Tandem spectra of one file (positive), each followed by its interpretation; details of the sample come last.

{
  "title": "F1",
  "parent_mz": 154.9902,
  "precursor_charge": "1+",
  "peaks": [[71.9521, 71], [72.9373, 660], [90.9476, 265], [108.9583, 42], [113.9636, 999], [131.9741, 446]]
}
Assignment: Likely inorganic or metal-containing ion. Retention 2.7 min.

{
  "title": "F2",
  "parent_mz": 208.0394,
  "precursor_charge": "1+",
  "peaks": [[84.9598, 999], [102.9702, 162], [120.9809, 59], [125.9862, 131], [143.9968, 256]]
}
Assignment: Likely calcium adduct ion: CaC7H10N3O2+. Retention 3.1 min.

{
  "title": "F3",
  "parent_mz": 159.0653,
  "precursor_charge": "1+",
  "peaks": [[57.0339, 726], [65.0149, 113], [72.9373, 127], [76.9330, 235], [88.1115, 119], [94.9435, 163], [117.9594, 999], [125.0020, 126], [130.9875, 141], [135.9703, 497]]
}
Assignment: Ion formula probably C7H11O4+. This scan alone may not settle the call. Retention 3.1 min.

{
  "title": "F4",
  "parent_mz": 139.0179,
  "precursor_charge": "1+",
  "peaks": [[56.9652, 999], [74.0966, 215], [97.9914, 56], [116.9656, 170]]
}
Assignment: Likely inorganic or metal-containing ion. Retention 3.1 min.

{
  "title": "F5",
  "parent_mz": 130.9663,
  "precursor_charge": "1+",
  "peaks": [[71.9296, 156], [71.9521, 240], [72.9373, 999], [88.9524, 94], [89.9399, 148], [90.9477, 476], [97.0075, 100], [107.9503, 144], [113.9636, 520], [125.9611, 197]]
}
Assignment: Likely inorganic or metal-containing ion. Retention 2.3 min.

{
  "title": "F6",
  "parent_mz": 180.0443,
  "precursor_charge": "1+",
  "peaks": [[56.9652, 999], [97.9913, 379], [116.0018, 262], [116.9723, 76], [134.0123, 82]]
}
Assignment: Likely calcium adduct ion: CaC6H10N3O+. Retention 3.0 min.

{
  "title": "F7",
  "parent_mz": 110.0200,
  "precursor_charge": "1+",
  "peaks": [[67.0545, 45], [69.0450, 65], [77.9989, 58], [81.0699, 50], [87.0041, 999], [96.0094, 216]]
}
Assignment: Likely magnesium adduct ion: MgC2H4N3O+. This scan alone may not settle the call. Retention 2.5 min.

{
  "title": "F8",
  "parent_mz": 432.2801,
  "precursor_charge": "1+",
  "peaks": [[89.0597, 999, "C4H9O2+ (piece *CCOCCO)"], [133.0859, 708, "C6H13O3+ (piece *CCOCCOCCO)"], [177.1119, 210, "C8H17O4+ (piece *CCOCCOCCOCCO)"], [232.9937, 51], [249.9504, 54], [293.3626, 52], [349.8367, 56], [415.2535, 62, "C18H39O10+ loss of NH3"]]
}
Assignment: Likely Nonaethylene glycol, OCCOCCOCCOCCOCCOCCOCCOCCOCCO (C18H38O10, [M+NH4]+). Class: Organooxygen compounds. Retention 2.6 min.
Possible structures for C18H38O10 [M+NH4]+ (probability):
  87% Nonaethylene glycol, OCCOCCOCCOCCOCCOCCOCCOCCOCCO
  13% not listed

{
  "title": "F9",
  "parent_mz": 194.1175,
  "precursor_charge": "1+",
  "peaks": [[58.0655, 198, "C3H8N+"], [71.9521, 156], [107.0490, 37, "C7H7O+ loss of C4H9NO"], [111.9686, 45], [112.9783, 50], [130.9889, 65], [135.0440, 669, "C8H7O2+ loss of C3H9N"], [194.1175, 999, "C11H16NO2+ (precursor)"]]
}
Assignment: Ion C11H16NO2+, likely [M]+ of C11H16NO2; structure open. Retention 2.1 min.
Possible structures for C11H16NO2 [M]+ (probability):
  48% (4-carboxyphenyl)methyl-trimethylazanium, C[N+](C)(C)Cc1ccc(C(=O)O)cc1
  3% (3-carboxyphenyl)methyl-trimethylazanium, C[N+](C)(C)Cc1cccc(C(=O)O)c1
  49% not listed

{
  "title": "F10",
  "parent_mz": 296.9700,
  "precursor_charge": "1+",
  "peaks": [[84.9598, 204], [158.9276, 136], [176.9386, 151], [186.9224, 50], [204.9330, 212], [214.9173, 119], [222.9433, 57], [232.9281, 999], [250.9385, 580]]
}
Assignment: Likely inorganic or metal-containing ion. Retention 2.6 min.

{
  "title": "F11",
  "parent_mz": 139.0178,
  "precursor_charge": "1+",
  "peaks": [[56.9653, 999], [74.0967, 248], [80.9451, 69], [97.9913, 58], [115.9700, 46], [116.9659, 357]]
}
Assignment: Likely inorganic or metal-containing ion. Retention 2.6 min.

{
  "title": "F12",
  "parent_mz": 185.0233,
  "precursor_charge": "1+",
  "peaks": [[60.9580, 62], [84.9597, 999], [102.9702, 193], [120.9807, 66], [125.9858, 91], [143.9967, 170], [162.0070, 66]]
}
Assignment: Likely inorganic or metal-containing ion. Retention 2.3 min.

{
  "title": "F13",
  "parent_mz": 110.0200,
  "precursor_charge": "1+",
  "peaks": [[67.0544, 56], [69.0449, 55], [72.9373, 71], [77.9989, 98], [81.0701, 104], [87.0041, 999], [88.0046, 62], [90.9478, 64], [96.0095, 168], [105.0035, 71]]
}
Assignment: Likely magnesium adduct ion: MgC2H4N3O+. This scan alone may not settle the call. Retention 2.0 min.

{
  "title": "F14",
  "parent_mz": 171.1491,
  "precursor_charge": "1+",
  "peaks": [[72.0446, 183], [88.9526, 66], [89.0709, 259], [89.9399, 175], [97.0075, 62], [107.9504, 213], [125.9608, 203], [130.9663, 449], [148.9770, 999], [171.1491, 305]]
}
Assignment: Ion formula probably C9H19N2O+. Some main peaks are unassigned, so the spectrum may be mixed. Retention 1.9 min.

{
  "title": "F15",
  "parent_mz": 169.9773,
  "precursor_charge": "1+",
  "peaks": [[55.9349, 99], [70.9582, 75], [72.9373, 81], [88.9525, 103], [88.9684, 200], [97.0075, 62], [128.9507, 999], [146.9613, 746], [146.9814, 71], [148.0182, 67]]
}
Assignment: Likely inorganic or metal-containing ion. Retention 2.8 min.

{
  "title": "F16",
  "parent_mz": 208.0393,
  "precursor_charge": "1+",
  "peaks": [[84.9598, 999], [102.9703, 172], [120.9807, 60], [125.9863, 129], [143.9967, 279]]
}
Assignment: Likely calcium adduct ion: CaC7H10N3O2+. Retention 2.6 min.

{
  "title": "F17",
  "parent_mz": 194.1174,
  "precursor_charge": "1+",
  "peaks": [[58.0655, 183, "C3H8N+"], [71.9521, 300], [107.0491, 37, "C7H7O+ loss of C4H9NO"], [111.9683, 86], [112.9783, 83], [129.9787, 37], [130.9889, 121], [135.0439, 629, "C8H7O2+ loss of C3H9N"], [136.0473, 33], [194.1174, 999, "C11H16NO2+ (precursor)"]]
}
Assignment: Ion C11H16NO2+, likely [M]+ of C11H16NO2; structure open. Retention 2.6 min.
Possible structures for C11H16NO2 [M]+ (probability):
  48% (4-carboxyphenyl)methyl-trimethylazanium, C[N+](C)(C)Cc1ccc(C(=O)O)cc1
  3% (3-carboxyphenyl)methyl-trimethylazanium, C[N+](C)(C)Cc1cccc(C(=O)O)c1
  49% not listed

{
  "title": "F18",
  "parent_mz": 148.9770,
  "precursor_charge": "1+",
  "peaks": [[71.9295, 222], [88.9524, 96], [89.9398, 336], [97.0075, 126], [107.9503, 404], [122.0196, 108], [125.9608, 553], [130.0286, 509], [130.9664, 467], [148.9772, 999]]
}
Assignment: Likely inorganic or metal-containing ion. Retention 2.3 min.

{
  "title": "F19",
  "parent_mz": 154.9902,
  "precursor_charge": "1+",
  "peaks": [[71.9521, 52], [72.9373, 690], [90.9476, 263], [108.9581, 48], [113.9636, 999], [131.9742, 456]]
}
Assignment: Likely inorganic or metal-containing ion. Retention 2.2 min.

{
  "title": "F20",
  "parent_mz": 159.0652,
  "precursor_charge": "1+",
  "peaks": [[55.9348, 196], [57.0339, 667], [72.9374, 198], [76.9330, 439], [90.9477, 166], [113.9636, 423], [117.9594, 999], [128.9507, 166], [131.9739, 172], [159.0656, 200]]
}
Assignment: Ion formula probably C7H11O4+. This scan alone may not settle the call. Some main peaks are unassigned, so the spectrum may be mixed. Retention 2.1 min.

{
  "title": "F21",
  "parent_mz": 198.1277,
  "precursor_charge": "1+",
  "peaks": [[74.0967, 175], [91.0542, 999, "C7H7+"], [100.0756, 63], [115.9640, 253], [116.9619, 40], [133.9743, 77], [134.9720, 71], [174.9850, 102], [181.1007, 76, "C14H13+ loss of NH3"], [198.1272, 86, "C14H16N+ (precursor)"]]
}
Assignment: Ion formula C14H16N+; adduct and structure open. Class: Benzene and substituted derivatives. This scan alone may not settle the call. Retention 2.8 min.

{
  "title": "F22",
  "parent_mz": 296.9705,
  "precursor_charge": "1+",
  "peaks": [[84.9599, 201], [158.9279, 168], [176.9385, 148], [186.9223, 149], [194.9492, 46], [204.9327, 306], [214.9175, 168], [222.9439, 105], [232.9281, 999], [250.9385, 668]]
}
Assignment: Likely inorganic or metal-containing ion. Retention 3.1 min.

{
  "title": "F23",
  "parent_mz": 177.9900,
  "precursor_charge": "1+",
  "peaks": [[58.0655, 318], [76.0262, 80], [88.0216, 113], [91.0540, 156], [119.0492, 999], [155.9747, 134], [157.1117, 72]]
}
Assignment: Unknown. Retention 3.0 min.

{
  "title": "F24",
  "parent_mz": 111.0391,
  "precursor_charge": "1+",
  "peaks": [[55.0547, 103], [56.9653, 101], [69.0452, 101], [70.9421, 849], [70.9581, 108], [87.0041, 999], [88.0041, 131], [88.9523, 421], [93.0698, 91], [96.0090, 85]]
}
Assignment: Unknown. Retention 2.9 min.

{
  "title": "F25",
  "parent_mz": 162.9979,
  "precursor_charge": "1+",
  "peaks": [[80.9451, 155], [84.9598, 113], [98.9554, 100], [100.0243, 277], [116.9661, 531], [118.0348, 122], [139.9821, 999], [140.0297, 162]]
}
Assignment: Likely inorganic or metal-containing ion. This scan alone may not settle the call. Retention 2.9 min.

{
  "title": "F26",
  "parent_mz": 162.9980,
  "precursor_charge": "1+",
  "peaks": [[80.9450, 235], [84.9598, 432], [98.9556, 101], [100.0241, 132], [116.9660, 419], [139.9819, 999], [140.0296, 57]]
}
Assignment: Likely inorganic or metal-containing ion. Retention 1.9 min.

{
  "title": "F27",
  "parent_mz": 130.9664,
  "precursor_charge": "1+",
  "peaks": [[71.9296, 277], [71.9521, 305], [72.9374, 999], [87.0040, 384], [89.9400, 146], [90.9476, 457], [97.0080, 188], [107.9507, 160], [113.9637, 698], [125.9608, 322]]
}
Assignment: Likely inorganic or metal-containing ion. Retention 2.8 min.

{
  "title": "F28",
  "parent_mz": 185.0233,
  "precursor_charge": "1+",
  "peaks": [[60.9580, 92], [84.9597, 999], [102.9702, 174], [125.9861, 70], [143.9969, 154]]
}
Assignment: Likely inorganic or metal-containing ion. Retention 2.8 min.

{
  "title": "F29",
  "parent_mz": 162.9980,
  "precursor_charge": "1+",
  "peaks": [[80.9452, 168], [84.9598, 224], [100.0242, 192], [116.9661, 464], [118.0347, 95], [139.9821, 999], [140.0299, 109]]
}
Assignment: Likely inorganic or metal-containing ion. Retention 2.4 min.

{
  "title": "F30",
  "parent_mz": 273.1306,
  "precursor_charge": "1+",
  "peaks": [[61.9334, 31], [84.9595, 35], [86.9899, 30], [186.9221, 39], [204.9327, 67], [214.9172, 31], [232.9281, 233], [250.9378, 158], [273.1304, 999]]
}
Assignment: Likely inorganic or metal-containing ion. Retention 2.3 min.

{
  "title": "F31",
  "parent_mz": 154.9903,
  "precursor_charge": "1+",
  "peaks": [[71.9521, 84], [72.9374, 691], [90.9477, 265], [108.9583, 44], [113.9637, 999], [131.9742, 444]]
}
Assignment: Likely inorganic or metal-containing ion. Retention 3.3 min.

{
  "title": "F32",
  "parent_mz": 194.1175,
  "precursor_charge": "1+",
  "peaks": [[58.0656, 200, "C3H8N+"], [71.9521, 372], [107.0489, 33, "C7H7O+ loss of C4H9NO"], [111.9684, 92], [112.9784, 116], [129.9790, 45], [130.9889, 138], [135.0440, 664, "C8H7O2+ loss of C3H9N"], [194.1174, 999, "C11H16NO2+ (precursor)"]]
}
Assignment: Ion C11H16NO2+, likely [M]+ of C11H16NO2; structure open. Retention 3.1 min.
Possible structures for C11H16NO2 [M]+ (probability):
  48% (4-carboxyphenyl)methyl-trimethylazanium, C[N+](C)(C)Cc1ccc(C(=O)O)cc1
  3% (3-carboxyphenyl)methyl-trimethylazanium, C[N+](C)(C)Cc1cccc(C(=O)O)c1
  49% not listed

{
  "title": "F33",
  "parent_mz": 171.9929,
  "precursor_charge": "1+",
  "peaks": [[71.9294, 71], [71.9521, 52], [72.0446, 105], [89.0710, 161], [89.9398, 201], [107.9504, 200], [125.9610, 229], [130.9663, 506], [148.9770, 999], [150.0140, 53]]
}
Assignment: Likely inorganic or metal-containing ion. Retention 2.3 min.

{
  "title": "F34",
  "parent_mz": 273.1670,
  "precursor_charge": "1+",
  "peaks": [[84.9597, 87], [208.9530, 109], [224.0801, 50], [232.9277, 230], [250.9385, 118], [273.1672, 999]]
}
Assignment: Likely inorganic or metal-containing ion. This scan alone may not settle the call. Retention 3.0 min.

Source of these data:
Source given for the study: C57BL/6N
MS platform: Q Exactive
Extract: methanol-water (1:1)
Time: surgery
Method: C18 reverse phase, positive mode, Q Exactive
Material: rodent bedding
Latitude and longitude as deposited: 42.06 N, 87.67 W
Title: ONR Primary - Stool
Accession: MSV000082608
